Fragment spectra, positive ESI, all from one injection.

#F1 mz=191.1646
{"peaks": [[57.0704, 18.0, "C4H9+"], [58.0656, 6.1], [59.0496, 100.0, "C3H7O+"], [60.0529, 3.5], [82.0139, 2.1], [95.0857, 2.1], [100.0245, 4.3], [105.0700, 3.1], [105.9631, 2.8], [107.0857, 2.5], [107.9601, 2.5], [110.0088, 7.0], [119.0495, 3.3], [121.1013, 3.3], [128.0196, 38.2], [129.0201, 2.7], [133.0650, 5.4], [133.1015, 2.4], [135.0806, 3.8], [146.0301, 6.0], [151.0356, 10.2], [151.1121, 3.7]]}
-> Ion C10H23O3+, likely [M+H]+ of C10H22O3; structure open. Likely class: Organooxygen compounds. (p = 0.89). Retention 4.5 min.
Structure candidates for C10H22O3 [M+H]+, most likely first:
1-(1-butoxypropan-2-yloxy)propan-2-ol, CCCCOCC(C)OCC(C)O: 27%
2-(2-butoxypropoxy)propan-1-ol, CCCCOC(C)COC(C)CO: 5%
3-(3-butoxypropoxy)propan-1-ol, CCCCOCCCOCCCO (in silico): 3%
1-(2-butoxypropoxy)propan-2-ol, CCCCOC(C)COCC(C)O: 3%
not listed: 62%

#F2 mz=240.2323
{"peaks": [[55.0548, 20.5, "C4H7+"], [57.0704, 11.6, "C4H9+"], [60.0449, 17.1, "C2H6NO+"], [69.0702, 54.6, "C5H9+"], [73.0399, 27.1], [81.0701, 13.0, "C6H9+"], [83.0857, 30.2, "C6H11+"], [95.0856, 20.5, "C7H11+"], [97.0649, 8.9, "C6H9O+"], [97.1013, 41.7, "C7H13+"], [101.0598, 9.4], [107.0856, 9.9, "C8H11+"], [109.1014, 31.9, "C8H13+"], [111.0441, 12.0], [111.1170, 23.5, "C8H15+"], [121.1014, 46.6, "C9H13+"], [123.0807, 100.0], [123.1171, 11.9, "C9H15+"], [124.0841, 29.0], [125.1327, 10.4, "C9H17+"], [135.1171, 12.0], [139.1122, 10.9, "C9H15O+"], [163.1117, 16.5], [165.0914, 9.4], [181.1954, 12.1, "C13H25+"], [183.1020, 24.8], [198.2222, 33.3, "C13H28N+"], [240.2323, 55.0, "precursor"]]}
-> Tentative composition C15H30NO+. (p = 0.82). Retention 4.7 min.

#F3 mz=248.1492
{"peaks": [[55.0548, 11.9, "C4H7+"], [57.0340, 32.9, "C3H5O+"], [59.0496, 100.0, "C3H7O+"], [61.0288, 10.4, "C2H5O2+"], [67.0545, 10.3, "C5H7+"], [69.0703, 11.8, "C5H9+"], [71.0494, 35.7, "C4H7O+"], [73.0650, 12.2, "C4H9O+"], [85.0650, 18.8, "C5H9O+"], [93.0701, 10.3, "C7H9+"], [95.0856, 15.2, "C7H11+"], [97.0649, 32.1, "C6H9O+"], [99.0442, 13.1, "C5H7O2+"], [99.0805, 15.1, "C6H11O+"], [101.0598, 53.5, "C5H9O2+"], [107.0857, 12.7, "C8H11+"], [109.1012, 9.5, "C8H13+"], [111.0443, 27.8, "C6H7O2+"], [111.0807, 17.1, "C7H11O+"], [113.0598, 18.5, "C6H9O2+"], [114.0678, 10.0], [121.1015, 13.8, "C9H13+"], [123.0806, 41.5], [124.0872, 40.6], [125.0907, 10.9], [131.0706, 10.9, "C6H11O3+"], [137.0966, 11.5, "C9H13O+"], [152.0789, 9.3]]}
-> Ion C11H22NO5+, likely [M+NH4]+ of C11H18O5; structure open. (p = 0.87). Retention 4.7 min.

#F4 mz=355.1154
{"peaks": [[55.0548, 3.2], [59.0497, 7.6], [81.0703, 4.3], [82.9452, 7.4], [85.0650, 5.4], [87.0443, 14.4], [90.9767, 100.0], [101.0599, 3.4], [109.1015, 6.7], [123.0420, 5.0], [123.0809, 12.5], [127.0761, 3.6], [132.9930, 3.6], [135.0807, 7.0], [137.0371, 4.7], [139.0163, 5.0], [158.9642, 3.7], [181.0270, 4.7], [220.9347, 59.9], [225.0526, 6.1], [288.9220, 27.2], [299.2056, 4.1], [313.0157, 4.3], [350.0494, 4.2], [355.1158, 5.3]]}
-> Composition C15H24KO7+; not identified further. This ion alone may not settle the call. Much of the strong signal is not assigned to this ion. Retention 4.7 min.

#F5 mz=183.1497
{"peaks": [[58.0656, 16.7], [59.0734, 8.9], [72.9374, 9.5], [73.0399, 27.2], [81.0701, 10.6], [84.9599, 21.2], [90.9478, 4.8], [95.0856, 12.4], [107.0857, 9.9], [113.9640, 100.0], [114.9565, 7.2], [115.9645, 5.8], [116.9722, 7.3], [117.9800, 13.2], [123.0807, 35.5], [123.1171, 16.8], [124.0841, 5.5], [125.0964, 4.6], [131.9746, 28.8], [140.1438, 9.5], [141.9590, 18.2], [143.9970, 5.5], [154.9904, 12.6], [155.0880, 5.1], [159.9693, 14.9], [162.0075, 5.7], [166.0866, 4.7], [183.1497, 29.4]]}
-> Tentative composition C10H19N2O+. This spectrum alone may not be enough to confirm it. Much of the strong signal is not assigned to this ion. Retention 4.6 min.

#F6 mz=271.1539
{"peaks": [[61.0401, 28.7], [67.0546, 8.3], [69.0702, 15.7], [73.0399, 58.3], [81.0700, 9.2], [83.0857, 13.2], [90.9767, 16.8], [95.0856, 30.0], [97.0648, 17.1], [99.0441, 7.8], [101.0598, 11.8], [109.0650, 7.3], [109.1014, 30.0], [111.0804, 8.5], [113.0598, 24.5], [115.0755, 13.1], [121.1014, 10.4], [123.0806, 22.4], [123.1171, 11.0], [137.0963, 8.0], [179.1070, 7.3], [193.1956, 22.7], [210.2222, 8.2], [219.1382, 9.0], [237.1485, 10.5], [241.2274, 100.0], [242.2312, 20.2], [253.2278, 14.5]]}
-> Tentative composition C14H23O5+. A better scan would help confirm this. Much of the strong signal is not assigned to this ion. Retention 4.5 min.

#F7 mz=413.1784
{"peaks": [[80.9481, 17.9], [89.0597, 8.0, "C4H9O2+"], [90.9767, 29.2], [91.8906, 9.2], [95.0856, 7.0, "C7H11+"], [99.0443, 6.3, "C5H7O2+"], [109.1015, 8.3, "C8H13+"], [111.0809, 7.5, "C7H11O+"], [119.0859, 8.7, "C9H11+"], [121.0627, 23.1, "C6H10NaO+"], [123.0418, 100.0, "C5H8NaO2+"], [123.0807, 12.5], [124.0455, 9.4], [137.0576, 39.7, "C6H10NaO2+"], [171.9085, 6.4], [179.0681, 12.9, "C8H12NaO3+"], [209.0787, 73.0, "C9H14NaO4+"], [220.9344, 6.7], [223.0943, 47.6, "C10H16NaO4+"], [224.0973, 6.5], [242.1147, 6.3], [251.0886, 11.6, "C11H16NaO5+"], [283.1149, 21.4, "C12H20NaO6+"], [288.1548, 19.6], [288.9224, 9.1], [293.1684, 6.3], [315.1946, 6.4], [406.8846, 6.0]]}
-> Tentative composition C18H30NaO9+. (p = 0.66). Retention 4.8 min.

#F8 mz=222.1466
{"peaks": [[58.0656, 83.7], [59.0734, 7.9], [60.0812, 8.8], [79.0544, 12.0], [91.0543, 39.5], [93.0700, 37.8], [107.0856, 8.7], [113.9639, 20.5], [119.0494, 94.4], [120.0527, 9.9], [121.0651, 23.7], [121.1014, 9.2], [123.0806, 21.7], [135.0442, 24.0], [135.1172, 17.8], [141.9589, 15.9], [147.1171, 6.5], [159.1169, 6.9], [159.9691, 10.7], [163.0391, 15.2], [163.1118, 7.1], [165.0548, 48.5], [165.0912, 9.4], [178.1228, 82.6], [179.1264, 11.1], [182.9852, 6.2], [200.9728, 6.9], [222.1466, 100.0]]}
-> Composition C11H21NNaO2+; not identified further. This ion alone may not settle the call. Retention 4.5 min.

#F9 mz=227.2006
{"peaks": [[55.0547, 8.8, "C4H7+"], [57.0704, 5.9, "C4H9+"], [67.0546, 11.2, "C5H7+"], [69.0702, 18.3, "C5H9+"], [71.0494, 31.3, "C4H7O+"], [81.0701, 18.3, "C6H9+"], [83.0857, 17.6, "C6H11+"], [85.0649, 6.3, "C5H9O+"], [90.9767, 100.0], [93.0699, 8.5, "C7H9+"], [95.0856, 19.8, "C7H11+"], [97.0649, 20.9, "C6H9O+"], [97.1013, 8.9, "C7H13+"], [107.0856, 11.8, "C8H11+"], [109.0650, 7.8, "C7H9O+"], [109.1013, 13.4, "C8H13+"], [121.1014, 15.9, "C9H13+"], [123.0806, 17.8], [135.1171, 8.0], [147.1171, 8.1, "C11H15+"], [149.1327, 9.1, "C11H17+"], [151.1119, 15.0], [158.9642, 6.5], [169.0860, 8.4], [193.1229, 5.5], [209.1539, 45.9], [210.1571, 8.2], [227.2006, 62.5, "precursor"]]}
-> Ion C14H27O2+, likely [M+H]+ of C14H26O2; structure open. (p = 0.95). Retention 4.8 min.

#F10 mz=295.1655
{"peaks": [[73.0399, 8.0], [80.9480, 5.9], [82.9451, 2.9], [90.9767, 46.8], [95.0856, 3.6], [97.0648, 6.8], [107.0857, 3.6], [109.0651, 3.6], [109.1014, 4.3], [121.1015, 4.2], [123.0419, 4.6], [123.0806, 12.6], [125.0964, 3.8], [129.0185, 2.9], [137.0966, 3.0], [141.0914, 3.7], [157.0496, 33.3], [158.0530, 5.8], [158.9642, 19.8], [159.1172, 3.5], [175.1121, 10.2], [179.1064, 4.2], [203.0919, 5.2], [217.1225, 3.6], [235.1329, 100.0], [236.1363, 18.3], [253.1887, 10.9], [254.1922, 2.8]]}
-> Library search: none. No formula scored well. Fragments with one fitting formula: 157.0496 C7H9O4+, 97.0648 C6H9O+, 73.0399 C2H5N2O+. Retention 4.8 min.

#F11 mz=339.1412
{"peaks": [[80.9481, 14.1], [82.9454, 4.9], [89.0599, 5.8, "C4H9O2+"], [90.9768, 33.5], [93.0700, 4.8, "C7H9+"], [95.0856, 6.9, "C7H11+"], [97.0649, 11.4, "C6H9O+"], [109.0649, 8.2, "C7H9O+"], [109.1013, 4.4, "C8H13+"], [113.0598, 7.8, "C6H9O2+"], [121.0626, 22.2, "C6H10NaO+"], [123.0419, 25.5, "C5H8NaO2+"], [123.0808, 18.3], [125.0966, 4.6, "C8H13O+"], [137.0577, 100.0, "C6H10NaO2+"], [137.0966, 6.5, "C9H13O+"], [138.0609, 6.1], [154.8755, 4.3], [164.0809, 6.3], [165.0521, 6.1, "C7H10NaO3+"], [177.0889, 9.2, "C9H14NaO2+"], [179.1068, 4.2, "C11H15O2+"], [209.0789, 87.8, "C9H14NaO4+"], [210.0822, 9.3], [260.8186, 4.3], [265.1049, 17.5, "C12H18NaO5+"], [299.1102, 55.0, "C12H20NaO7+"], [339.1406, 8.5, "precursor"]]}
-> Ion C15H24NaO7+, likely [M+Na]+ of C15H24O7; structure open. (p = 0.78). Retention 4.6 min.

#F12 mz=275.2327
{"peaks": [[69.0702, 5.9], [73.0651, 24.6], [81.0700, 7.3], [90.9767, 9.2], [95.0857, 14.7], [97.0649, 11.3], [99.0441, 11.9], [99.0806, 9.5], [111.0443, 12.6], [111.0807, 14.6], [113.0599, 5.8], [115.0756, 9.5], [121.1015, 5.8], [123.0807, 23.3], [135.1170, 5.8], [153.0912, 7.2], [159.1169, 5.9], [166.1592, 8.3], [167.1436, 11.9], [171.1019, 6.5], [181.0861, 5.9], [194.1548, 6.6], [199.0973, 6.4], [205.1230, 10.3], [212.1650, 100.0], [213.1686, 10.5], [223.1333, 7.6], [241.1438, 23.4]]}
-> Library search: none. Candidate ion formulas, none certain: C14H31N2O3+ (74% of fragment height). Fragments with one fitting formula: 115.0756 C6H11O2+, 99.0806 C6H11O+, 97.0649 C6H9O+, 95.0857 C7H11+, 81.0700 C6H9+, 73.0651 C4H9O+, 69.0702 C5H9+. Retention 4.5 min.

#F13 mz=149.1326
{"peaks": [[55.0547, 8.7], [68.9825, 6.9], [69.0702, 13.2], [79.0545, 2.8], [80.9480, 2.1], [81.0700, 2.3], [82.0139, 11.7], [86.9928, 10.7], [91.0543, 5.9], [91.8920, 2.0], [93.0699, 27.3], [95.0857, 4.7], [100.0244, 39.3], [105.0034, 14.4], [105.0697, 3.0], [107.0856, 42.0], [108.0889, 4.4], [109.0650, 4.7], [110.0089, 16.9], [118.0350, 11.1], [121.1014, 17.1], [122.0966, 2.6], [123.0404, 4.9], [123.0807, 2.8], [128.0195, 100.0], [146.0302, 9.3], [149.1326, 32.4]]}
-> Composition C11H17+; not identified further. Much of the strong signal is not assigned to this ion. Retention 4.8 min.

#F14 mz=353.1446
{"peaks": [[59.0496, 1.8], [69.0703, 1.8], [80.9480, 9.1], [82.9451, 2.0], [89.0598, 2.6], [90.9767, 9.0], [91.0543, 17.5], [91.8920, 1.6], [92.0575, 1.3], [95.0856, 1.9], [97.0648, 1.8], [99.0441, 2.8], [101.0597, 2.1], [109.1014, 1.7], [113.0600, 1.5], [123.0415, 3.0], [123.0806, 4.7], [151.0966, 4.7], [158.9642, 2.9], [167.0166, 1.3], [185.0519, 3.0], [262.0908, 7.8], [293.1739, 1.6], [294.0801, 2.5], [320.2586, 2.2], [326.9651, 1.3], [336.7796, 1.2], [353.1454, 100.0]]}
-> Tentative composition C25H22P+. A better scan would help confirm this. Retention 4.9 min.

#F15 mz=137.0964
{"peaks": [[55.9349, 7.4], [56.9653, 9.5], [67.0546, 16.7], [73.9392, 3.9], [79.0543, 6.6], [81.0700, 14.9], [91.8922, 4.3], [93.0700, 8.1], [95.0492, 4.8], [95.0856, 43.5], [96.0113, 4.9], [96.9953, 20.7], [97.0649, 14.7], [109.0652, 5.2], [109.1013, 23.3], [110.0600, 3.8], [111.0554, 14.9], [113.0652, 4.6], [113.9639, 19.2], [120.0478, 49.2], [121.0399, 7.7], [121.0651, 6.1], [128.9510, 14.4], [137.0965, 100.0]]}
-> Composition C9H13O+; not identified further. Retention 4.7 min.

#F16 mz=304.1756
{"peaks": [[55.0548, 24.4, "C4H7+"], [57.0340, 41.4, "C3H5O+"], [59.0496, 19.5, "C3H7O+"], [67.0546, 26.0, "C5H7+"], [71.0495, 39.4, "C4H7O+"], [81.0701, 27.4, "C6H9+"], [83.0493, 19.7, "C5H7O+"], [85.0286, 19.0, "C4H5O2+"], [85.0649, 19.2, "C5H9O+"], [90.9767, 100.0], [93.0700, 32.9, "C7H9+"], [95.0491, 20.7, "C6H7O+"], [95.0856, 44.0, "C7H11+"], [97.0649, 64.7, "C6H9O+"], [99.0441, 66.2, "C5H7O2+"], [99.0805, 26.3, "C6H11O+"], [101.0600, 21.5, "C5H9O2+"], [109.0650, 31.5, "C7H9O+"], [109.1013, 18.7, "C8H13+"], [111.0805, 48.9, "C7H11O+"], [113.0598, 93.2, "C6H9O2+"], [121.1013, 22.9, "C9H13+"], [123.0806, 35.6], [123.1170, 32.1, "C9H15+"], [127.0756, 19.5, "C7H11O2+"], [137.0965, 17.2, "C9H13O+"], [151.1122, 23.8, "C10H15O+"], [169.1224, 18.7, "C10H17O2+"]]}
-> Tentative composition C14H26NO6+. (p = 0.70). Retention 4.9 min.

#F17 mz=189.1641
{"peaks": [[55.0548, 3.8], [57.0704, 4.0, "C4H9+"], [58.0656, 3.5], [59.0496, 21.1], [66.9916, 2.4], [69.0702, 3.6], [70.1026, 2.4], [71.0496, 5.3], [72.0446, 2.3], [81.0701, 4.1, "C6H9+"], [82.0392, 2.6], [93.0701, 4.8, "C7H9+"], [95.0856, 15.0, "C7H11+"], [105.9632, 5.9], [107.0858, 9.1, "C8H11+"], [109.1016, 3.8], [111.0807, 4.2], [115.0756, 5.5], [119.0857, 100.0, "C9H11+"], [120.0891, 7.7], [121.9732, 5.9], [133.1014, 27.8, "C10H13+"], [144.0743, 2.8], [147.1170, 14.9, "C11H15+"], [149.0236, 5.5], [161.1328, 4.4, "C12H17+"], [173.0961, 5.0], [189.1641, 44.9, "precursor"]]}
-> Tentative composition C14H21+. (p = 0.63). Retention 4.8 min.

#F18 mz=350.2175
{"peaks": [[55.0547, 33.3, "C4H7+"], [57.0340, 76.3, "C3H5O+"], [59.0498, 19.0, "C3H7O+"], [69.0339, 32.7, "C4H5O+"], [69.0703, 24.0, "C5H9+"], [71.0495, 47.2, "C4H7O+"], [73.0651, 27.9, "C4H9O+"], [83.0493, 29.0, "C5H7O+"], [85.0650, 36.9, "C5H9O+"], [89.0596, 18.9, "C4H9O2+"], [90.9766, 81.7], [91.8908, 18.2], [93.0701, 27.0, "C7H9+"], [95.0491, 26.5, "C6H7O+"], [95.0856, 56.1, "C7H11+"], [97.0647, 67.8, "C6H9O+"], [99.0442, 91.8, "C5H7O2+"], [101.0599, 34.8, "C5H9O2+"], [111.0805, 100.0, "C7H11O+"], [113.0599, 60.3, "C6H9O2+"], [115.0756, 37.5, "C6H11O2+"], [123.0419, 26.4], [123.0807, 42.6], [139.0758, 26.2, "C8H11O2+"], [233.1153, 18.7], [277.1400, 29.0], [291.1564, 76.6], [350.2174, 51.3, "precursor"]]}
-> Ion C16H32NO7+, likely [M+NH4]+ of C16H28O7; structure open. (p = 0.90). Retention 4.8 min.

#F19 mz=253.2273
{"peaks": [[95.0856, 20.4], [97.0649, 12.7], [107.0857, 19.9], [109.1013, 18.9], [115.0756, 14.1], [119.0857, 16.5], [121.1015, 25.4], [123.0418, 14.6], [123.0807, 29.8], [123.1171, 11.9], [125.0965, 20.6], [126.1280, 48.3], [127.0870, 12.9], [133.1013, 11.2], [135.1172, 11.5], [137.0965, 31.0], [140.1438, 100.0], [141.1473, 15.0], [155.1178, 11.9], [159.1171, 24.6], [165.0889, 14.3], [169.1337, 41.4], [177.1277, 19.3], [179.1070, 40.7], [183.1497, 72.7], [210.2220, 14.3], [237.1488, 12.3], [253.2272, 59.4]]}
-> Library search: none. Candidate ion formulas, none certain: C15H29N2O+ (70% of fragment height). Neutral losses: HNCO to 210.2220. Fragments with one fitting formula: 169.1337 C9H17N2O+, 155.1178 C8H15N2O+, 140.1438 C9H18N+, 137.0965 C9H13O+, 135.1172 C10H15+, 127.0870 C6H11N2O+, 126.1280 C8H16N+, 125.0965 C8H13O+, 123.1171 C9H15+, 121.1015 C9H13+, 109.1013 C8H13+, 107.0857 C8H11+, 97.0649 C6H9O+, 95.0856 C7H11+. Retention 4.7 min.

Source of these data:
MS platform: Q Exactive
Run type: blank
Project: Nicotine Feeding Response Metabolomics
